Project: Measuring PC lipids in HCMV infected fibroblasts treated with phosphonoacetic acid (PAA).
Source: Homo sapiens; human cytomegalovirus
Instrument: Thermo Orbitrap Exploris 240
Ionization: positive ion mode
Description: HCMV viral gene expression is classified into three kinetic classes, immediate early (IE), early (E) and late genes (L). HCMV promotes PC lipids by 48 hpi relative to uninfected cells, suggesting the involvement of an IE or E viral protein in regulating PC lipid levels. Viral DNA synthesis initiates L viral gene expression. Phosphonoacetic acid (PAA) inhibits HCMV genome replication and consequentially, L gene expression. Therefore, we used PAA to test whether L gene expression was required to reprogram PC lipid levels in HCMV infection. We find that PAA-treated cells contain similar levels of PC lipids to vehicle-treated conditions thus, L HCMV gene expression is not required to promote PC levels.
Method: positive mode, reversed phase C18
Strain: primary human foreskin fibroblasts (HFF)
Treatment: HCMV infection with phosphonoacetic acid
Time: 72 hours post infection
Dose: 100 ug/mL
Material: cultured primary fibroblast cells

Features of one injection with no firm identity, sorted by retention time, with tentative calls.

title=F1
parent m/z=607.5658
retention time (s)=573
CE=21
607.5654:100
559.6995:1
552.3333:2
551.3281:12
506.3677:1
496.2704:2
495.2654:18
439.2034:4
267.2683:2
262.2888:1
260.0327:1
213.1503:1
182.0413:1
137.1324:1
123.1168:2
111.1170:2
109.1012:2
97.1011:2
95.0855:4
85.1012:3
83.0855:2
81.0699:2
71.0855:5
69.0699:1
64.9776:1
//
Composition C39H75O4+; not identified further. This scan alone may not settle the call.

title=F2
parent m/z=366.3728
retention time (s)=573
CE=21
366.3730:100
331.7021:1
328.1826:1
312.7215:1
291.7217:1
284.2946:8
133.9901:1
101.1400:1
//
Best ion formula, uncertain: C24H48NO+. (p = 0.68).
Peak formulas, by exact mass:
  m/z 284.2946 C18H38NO+ loss of C6H10
  m/z 366.3730 C24H48NO+ (precursor)

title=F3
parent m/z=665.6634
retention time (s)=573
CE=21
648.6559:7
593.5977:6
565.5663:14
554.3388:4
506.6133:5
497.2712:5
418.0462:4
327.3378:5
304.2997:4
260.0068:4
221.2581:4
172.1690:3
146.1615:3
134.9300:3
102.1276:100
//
Probably Cer 43:1;O2, C43H85NO3, as [M+H]+. What was isolated is the M+1 isotope of that ion. (p = 0.85) The spectrum may be mixed.
